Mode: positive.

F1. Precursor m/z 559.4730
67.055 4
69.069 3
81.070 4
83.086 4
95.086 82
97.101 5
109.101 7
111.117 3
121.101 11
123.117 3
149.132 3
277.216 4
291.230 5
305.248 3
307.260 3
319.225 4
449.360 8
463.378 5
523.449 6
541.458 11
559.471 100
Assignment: Tentative composition C36H63O4+. Estimated probability 0.89.
Peaks: 559.471 C36H63O4+ precursor; 523.449 C36H59O2+ loss of 2 H2O; 463.378 C29H51O4+ loss of C7H12; 291.230 C19H31O2+; 277.216 C18H29O2+; 121.101 C9H13+; 109.101 C8H13+; 97.101 C7H13+; 95.086 C7H11+; 83.086 C6H11+; 81.070 C6H9+; 69.069 C5H9+; 67.055 C5H7+

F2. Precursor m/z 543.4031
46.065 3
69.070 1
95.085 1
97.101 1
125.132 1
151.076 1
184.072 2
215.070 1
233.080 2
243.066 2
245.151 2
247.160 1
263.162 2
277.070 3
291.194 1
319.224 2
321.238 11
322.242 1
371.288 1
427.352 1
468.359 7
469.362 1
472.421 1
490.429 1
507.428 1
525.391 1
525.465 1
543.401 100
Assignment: Mass differences fit H2O to 525.391. By mass alone: 125.132 C9H17+, 97.101 C7H13+, 95.085 C7H11+, 69.070 C5H9+, 46.065 C2H8N+. No formula scored well. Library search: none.

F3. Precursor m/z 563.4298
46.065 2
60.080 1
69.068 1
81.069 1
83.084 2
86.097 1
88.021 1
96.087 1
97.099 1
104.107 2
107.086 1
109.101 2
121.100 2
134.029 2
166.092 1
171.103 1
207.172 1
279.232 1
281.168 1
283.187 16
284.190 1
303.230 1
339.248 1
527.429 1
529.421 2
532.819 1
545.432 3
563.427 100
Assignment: By mass alone: 109.101 C8H13+, 104.107 C5H14NO+, 86.097 C5H12N+, 81.069 C6H9+, 46.065 C2H8N+. Commonly read as 104.107 (choline), though other structures fit. No formula scored well. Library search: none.

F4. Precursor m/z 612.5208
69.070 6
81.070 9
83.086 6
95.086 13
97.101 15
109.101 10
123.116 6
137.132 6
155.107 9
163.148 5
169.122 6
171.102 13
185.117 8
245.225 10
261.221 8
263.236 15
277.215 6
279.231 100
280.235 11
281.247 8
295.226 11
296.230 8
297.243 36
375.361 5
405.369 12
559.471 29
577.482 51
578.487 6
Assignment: Ion C36H70NO6+, likely [M+NH4]+ of C36H66O6; structure open. Estimated probability 0.87.
Peaks: 577.482 C36H65O5+ loss of H2O + NH3; 559.471 C36H63O4+ loss of 2 H2O + NH3; 375.361 C26H47O+; 297.243 C18H33O3+; 295.226 C18H31O3+; 281.247 C18H33O2+; 279.231 C18H31O2+; 277.215 C18H29O2+; 263.236 C18H31O+; 261.221 C18H29O+; 245.225 C18H29+; 185.117 C10H17O3+; 171.102 C9H15O3+; 169.122 C10H17O2+; 163.148 C12H19+; 155.107 C9H15O2+; 137.132 C10H17+; 123.116 C9H15+; 109.101 C8H13+; 97.101 C7H13+; 95.086 C7H11+; 83.086 C6H11+; 81.070 C6H9+; 69.070 C5H9+

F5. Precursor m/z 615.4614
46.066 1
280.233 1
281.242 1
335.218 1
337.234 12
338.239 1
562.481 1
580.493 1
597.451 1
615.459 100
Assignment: Ion C36H64NaO6+, likely [M+Na]+ of C36H64O6; structure open. A better scan would help confirm this. Estimated probability 0.75.
Peaks: 615.459 C36H64NaO6+ precursor; 597.451 C36H62NaO5+ loss of H2O; 337.234 C18H34NaO4+; 335.218 C18H32NaO4+

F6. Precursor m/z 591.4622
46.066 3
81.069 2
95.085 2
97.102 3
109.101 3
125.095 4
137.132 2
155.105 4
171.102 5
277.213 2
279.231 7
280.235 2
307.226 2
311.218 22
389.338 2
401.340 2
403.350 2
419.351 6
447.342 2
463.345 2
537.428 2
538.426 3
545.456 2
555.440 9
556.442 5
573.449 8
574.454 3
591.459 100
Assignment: Tentative composition C36H63O6+. This ion alone may not settle the call. Estimated probability 0.81.
Peaks: 591.459 C36H63O6+ precursor; 573.449 C36H61O5+ loss of H2O; 555.440 C36H59O4+ loss of 2 H2O; 545.456 C35H61O4+ loss of CH2O2; 537.428 C36H57O3+ loss of 3 H2O; 419.351 C27H47O3+ loss of C9H16O3; 401.340 C27H45O2+ loss of C9H18O4; 307.226 C19H31O3+; 279.231 C18H31O2+; 171.102 C9H15O3+; 137.132 C10H17+; 125.095 C8H13O+; 109.101 C8H13+; 97.102 C7H13+; 95.085 C7H11+; 81.069 C6H9+

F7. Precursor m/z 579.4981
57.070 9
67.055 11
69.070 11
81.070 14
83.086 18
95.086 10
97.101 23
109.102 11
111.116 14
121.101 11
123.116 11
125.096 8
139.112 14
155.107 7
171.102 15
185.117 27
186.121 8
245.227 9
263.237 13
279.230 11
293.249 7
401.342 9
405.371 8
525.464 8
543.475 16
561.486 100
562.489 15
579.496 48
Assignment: Tentative composition C36H67O5+. A better scan would help confirm this. Estimated probability 0.78.
Peaks: 579.496 C36H67O5+ precursor; 561.486 C36H65O4+ loss of H2O; 543.475 C36H63O3+ loss of 2 H2O; 525.464 C36H61O2+ loss of 3 H2O; 405.371 C27H49O2+ loss of C9H18O3; 293.249 C19H33O2+; 279.230 C18H31O2+; 263.237 C18H31O+; 245.227 C18H29+; 185.117 C10H17O3+; 171.102 C9H15O3+; 155.107 C9H15O2+; 139.112 C9H15O+; 125.096 C8H13O+; 123.116 C9H15+; 121.101 C9H13+; 111.116 C8H15+; 109.102 C8H13+; 97.101 C7H13+; 95.086 C7H11+; 83.086 C6H11+; 81.070 C6H9+; 69.070 C5H9+; 67.055 C5H7+; 57.070 C4H9+

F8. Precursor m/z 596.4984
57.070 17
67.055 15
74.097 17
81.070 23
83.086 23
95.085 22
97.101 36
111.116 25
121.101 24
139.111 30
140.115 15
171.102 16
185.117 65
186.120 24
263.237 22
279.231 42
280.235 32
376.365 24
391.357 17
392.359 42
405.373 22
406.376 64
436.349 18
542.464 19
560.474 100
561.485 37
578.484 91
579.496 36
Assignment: Mass differences fit 2 H2O to 560.474, 3 H2O to 542.464. By mass alone: 171.102 C9H15O3+, 139.111 C9H15O+, 121.101 C9H13+, 111.116 C8H15+, 97.101 C7H13+, 95.085 C7H11+, 83.086 C6H11+, 81.070 C6H9+, 74.097 C4H12N+, 67.055 C5H7+, 57.070 C4H9+. No formula scored well. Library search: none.

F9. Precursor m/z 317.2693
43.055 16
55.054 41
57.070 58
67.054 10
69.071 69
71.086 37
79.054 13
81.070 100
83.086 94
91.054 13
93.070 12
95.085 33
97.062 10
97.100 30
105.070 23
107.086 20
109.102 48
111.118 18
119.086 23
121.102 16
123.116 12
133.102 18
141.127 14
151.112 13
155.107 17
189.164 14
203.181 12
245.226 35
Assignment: Likely 9,10-Dihydroxystearic acid, CCCCCCCCC(O)C(O)CCCCCCCC(=O)O or a close isomer (C18H36O4, [M+H]+). Likely class: Fatty Acyls. Estimated probability 0.81.
Peaks: 245.226 C18H29+ loss of H8O4; 155.107 C9H15O2+ loss of C9H22O2; 151.112 C10H15O+ loss of C8H22O3; 141.127 C9H17O+ loss of C9H20O3; 123.116 C9H15+ loss of C9H22O4; 111.118 C8H15+; 109.102 C8H13+; 107.086 C8H11+; 105.070 C8H9+; 97.100 C7H13+; 95.085 C7H11+; 93.070 C7H9+; 91.054 C7H7+; 83.086 C6H11+; 81.070 C6H9+; 79.054 C6H7+; 71.086 C5H11+; 69.071 C5H9+; 67.054 C5H7+; 57.070 C4H9+; 55.054 C4H7+; 43.055 C3H7+

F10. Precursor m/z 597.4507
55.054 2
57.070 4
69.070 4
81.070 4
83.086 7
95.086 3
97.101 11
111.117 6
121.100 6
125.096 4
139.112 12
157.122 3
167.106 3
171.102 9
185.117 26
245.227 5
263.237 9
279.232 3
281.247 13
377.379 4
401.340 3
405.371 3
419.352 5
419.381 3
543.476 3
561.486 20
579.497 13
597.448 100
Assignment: Ion C36H62NaO5+, likely [M+Na]+ of C36H62O5; structure open. This ion alone may not settle the call. Estimated probability 0.74.
Peaks: 597.448 C36H62NaO5+ precursor; 419.352 C27H47O3+ loss of C9H15NaO2; 377.379 C26H49O+; 281.247 C18H33O2+; 279.232 C18H31O2+; 263.237 C18H31O+; 245.227 C18H29+; 185.117 C10H17O3+; 171.102 C9H15O3+; 167.106 C10H15O2+; 157.122 C9H17O2+; 139.112 C9H15O+; 125.096 C8H13O+; 121.100 C9H13+; 111.117 C8H15+; 97.101 C7H13+; 95.086 C7H11+; 83.086 C6H11+; 81.070 C6H9+; 69.070 C5H9+; 57.070 C4H9+; 55.054 C4H7+

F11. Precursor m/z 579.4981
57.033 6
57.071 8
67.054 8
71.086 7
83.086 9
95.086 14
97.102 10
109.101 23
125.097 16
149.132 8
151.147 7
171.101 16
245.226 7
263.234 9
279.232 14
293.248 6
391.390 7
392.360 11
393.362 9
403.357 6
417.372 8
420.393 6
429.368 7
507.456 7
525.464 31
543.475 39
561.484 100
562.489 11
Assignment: Mass differences fit 2 H2O to 543.475, 3 H2O to 525.464. By mass alone: 171.101 C9H15O3+, 149.132 C11H17+, 109.101 C8H13+, 97.102 C7H13+, 83.086 C6H11+, 71.086 C5H11+, 67.054 C5H7+, 57.033 C3H5O+. No formula scored well. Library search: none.

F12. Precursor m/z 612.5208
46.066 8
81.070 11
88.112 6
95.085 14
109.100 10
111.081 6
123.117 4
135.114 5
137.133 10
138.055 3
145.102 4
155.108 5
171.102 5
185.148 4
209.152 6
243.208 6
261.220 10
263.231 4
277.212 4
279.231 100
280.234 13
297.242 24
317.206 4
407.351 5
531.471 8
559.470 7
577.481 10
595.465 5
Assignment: Tentative composition C36H70NO6+.
Peaks: 577.481 C36H65O5+ loss of H2O + NH3; 559.470 C36H63O4+ loss of 2 H2O + NH3; 407.351 C26H47O3+; 297.242 C18H33O3+; 279.231 C18H31O2+; 261.220 C18H29O+; 171.102 C9H15O3+; 145.102 C11H13+; 137.133 C10H17+; 111.081 C7H11O+; 95.085 C7H11+; 81.070 C6H9+

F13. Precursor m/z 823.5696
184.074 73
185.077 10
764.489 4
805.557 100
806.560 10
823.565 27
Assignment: Tentative composition C46H81NO9P+. The selected precursor is its M+1 isotope peak.

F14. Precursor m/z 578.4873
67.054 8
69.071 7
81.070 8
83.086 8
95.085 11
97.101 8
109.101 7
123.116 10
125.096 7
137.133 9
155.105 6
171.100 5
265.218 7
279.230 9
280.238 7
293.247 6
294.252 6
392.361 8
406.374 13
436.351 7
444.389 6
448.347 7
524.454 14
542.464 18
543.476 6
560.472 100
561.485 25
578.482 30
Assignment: Mass differences fit 2 H2O to 542.464, 3 H2O to 524.454. By mass alone: 137.133 C10H17+, 123.116 C9H15+, 109.101 C8H13+, 97.101 C7H13+, 95.085 C7H11+, 83.086 C6H11+, 81.070 C6H9+, 67.054 C5H7+. No formula scored well. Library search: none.

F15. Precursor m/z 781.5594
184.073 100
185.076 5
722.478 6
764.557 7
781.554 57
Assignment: Likely the lipid PC 36:5 (C44H78NO8P, [M+H]+). The selected precursor is its M+1 isotope peak. Estimated probability 0.90.

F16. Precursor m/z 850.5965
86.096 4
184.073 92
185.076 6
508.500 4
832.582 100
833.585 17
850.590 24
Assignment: Likely the lipid PC 40:6;O (C48H84NO9P, [M+H]+). Estimated probability 0.87.
Peaks: 850.590 C48H85NO9P+ precursor; 832.582 C48H83NO8P+ loss of H2O; 184.073 C5H15NO4P+

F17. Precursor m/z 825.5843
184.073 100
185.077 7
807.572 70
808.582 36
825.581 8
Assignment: Tentative composition C46H83NO9P+. The selected precursor is its M+1 isotope peak.

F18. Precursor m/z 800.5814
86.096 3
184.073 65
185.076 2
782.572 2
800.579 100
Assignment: Tentative composition C44H83NO9P+. Likely class: Glycerophospholipids. Estimated probability 0.88.
Peaks: 800.579 C44H83NO9P+ precursor; 184.073 C5H15NO4P+; 86.096 C5H12N+

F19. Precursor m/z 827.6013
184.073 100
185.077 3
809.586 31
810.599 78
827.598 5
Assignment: Tentative composition C46H85NO9P+. The selected precursor is its M+1 isotope peak.

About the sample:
Organism or sample type: Homo sapiens
Instrument: 6545 Q-TOF LC/MS
Dose: 40 uL injection
Study: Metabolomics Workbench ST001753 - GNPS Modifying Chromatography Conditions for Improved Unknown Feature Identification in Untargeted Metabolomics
